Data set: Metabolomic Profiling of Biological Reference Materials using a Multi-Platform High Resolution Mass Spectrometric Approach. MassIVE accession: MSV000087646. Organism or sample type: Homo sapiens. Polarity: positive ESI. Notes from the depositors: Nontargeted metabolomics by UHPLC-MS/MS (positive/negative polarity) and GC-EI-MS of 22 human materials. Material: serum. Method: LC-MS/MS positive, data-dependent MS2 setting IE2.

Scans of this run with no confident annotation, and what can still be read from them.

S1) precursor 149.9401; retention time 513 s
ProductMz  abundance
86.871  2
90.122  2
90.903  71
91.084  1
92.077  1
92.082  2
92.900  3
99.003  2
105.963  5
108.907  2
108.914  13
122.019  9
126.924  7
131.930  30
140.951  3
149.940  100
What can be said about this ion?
Likely inorganic or metal-containing ion.

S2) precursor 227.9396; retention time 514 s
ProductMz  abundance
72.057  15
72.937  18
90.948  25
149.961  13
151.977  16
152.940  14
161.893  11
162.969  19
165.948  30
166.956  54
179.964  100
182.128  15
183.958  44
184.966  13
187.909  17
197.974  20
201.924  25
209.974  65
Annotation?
Likely inorganic or metal-containing ion.

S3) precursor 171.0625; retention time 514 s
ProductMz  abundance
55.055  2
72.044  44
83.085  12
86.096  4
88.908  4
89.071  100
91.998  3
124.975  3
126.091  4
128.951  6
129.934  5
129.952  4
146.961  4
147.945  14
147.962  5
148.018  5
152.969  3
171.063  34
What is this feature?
Ion formula probably C6H12NaO4+.

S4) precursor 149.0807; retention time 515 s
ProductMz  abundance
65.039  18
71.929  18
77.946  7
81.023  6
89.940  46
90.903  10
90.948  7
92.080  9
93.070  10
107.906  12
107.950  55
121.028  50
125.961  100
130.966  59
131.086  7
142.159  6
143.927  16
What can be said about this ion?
Ion formula probably C6H13O4+. A better scan would help confirm this.

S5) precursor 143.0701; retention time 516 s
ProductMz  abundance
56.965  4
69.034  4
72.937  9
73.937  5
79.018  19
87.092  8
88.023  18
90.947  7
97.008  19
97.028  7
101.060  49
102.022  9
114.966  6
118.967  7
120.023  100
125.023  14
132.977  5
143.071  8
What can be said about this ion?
The ion is C7H11O3+. A better scan would help confirm this.

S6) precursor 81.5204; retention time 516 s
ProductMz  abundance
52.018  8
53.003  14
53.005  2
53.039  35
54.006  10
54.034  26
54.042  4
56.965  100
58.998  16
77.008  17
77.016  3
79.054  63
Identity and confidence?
No annotation.

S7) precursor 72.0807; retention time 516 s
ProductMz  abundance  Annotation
53.039  2
55.055  71  C4H7+
56.050  3
57.058  26
72.081  100  precursor
Best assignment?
Ion C4H10N+, likely [M+H]+ of C4H9N; structure open.
Structure candidates, most likely first: Pyrrolidine, C1CCNC1 as [M+H]+ (38%); 1-amino-2-methylpropan-2-ol, CC(C)(O)CN as [M+H-H2O]+ (5%); none of these (57%)

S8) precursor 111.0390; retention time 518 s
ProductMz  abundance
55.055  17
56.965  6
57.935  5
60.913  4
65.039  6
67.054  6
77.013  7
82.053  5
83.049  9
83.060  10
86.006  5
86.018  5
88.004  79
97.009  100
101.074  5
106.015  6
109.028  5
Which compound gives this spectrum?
Unknown.

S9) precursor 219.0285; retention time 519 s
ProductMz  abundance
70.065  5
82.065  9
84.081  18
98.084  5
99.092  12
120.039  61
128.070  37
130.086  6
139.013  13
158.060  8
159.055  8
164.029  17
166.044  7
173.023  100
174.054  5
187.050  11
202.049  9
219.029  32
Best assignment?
Ion formula probably C9H9ClN2NaO+. This ion alone may not settle the call.

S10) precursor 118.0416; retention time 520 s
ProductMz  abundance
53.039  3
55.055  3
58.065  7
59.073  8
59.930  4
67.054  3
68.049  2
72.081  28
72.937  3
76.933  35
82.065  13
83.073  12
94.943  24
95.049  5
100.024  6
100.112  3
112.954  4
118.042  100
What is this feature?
The ion is C5H9ClN+. Possibly formed in the source.

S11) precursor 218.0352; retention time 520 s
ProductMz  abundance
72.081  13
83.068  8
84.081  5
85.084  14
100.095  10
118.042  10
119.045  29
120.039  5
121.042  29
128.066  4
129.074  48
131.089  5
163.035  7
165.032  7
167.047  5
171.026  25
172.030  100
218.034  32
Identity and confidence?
Precursor loses CH2O2 to 172.030.

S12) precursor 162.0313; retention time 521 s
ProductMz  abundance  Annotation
54.034  1
55.054  4  C4H7+
80.049  3
82.065  12  C5H8N+
91.006  3
98.060  1
116.026  4  C5H7ClN+
116.071  1
121.028  1
126.055  3
127.063  85
128.062  1
134.060  1
138.986  2
144.055  8
162.031  100  precursor
Best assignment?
Ion formula probably C6H9ClNO2+. Possibly formed in the source.

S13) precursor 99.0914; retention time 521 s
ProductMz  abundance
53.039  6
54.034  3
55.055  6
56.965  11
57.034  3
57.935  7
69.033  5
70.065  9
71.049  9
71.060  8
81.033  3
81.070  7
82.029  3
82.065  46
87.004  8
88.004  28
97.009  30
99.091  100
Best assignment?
Ion C5H11N2+, likely [M+H]+ of C5H10N2; structure open.

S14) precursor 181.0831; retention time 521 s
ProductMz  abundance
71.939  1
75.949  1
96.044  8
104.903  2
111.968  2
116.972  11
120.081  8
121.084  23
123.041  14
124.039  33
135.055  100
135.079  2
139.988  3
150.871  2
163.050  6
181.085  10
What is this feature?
Low-mass fragments fit 124.039 C6H6NO2+.

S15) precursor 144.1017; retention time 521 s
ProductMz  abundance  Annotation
60.045  21  C2H6NO+
70.065  8  C4H8N+
72.044  5  C3H6NO+
84.081  17  C5H10N+
84.960  33
85.028  11  C4H5O2+
85.065  9  C5H9O+
92.081  5
98.060  23  C5H8NO+
98.096  11  C6H12N+
102.091  20  C5H12NO+
102.970  10
103.054  5
116.972  8
120.965  12
126.055  6
126.091  5  C7H12NO+
144.102  100  precursor
What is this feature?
The ion is C7H14NO2+.
